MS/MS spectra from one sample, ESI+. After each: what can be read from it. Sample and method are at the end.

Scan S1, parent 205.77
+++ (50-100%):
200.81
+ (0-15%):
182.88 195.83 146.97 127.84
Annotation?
Likely inorganic or metal-containing ion. Confidence 0.65. RT 93 s.

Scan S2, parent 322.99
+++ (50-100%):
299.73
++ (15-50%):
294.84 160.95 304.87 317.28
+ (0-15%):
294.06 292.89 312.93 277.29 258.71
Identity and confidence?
Likely inorganic or metal-containing ion. Confidence 0.65. RT 93 s.

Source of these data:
Species: Okeania plumata
Instrument: LTQ Advantage Max spectrometer
Study design: Cyanobacterial samples of Okeania plumata analysed by LC-MS/MS for molecular networking on GNPS. The runs appear to be separate collections or isolates with no designed treatment comparison.
Sample: method: LTQ Advantage Max; material: cyanobacteria
Title: Cyanobacteria, Okeania plumata
Repository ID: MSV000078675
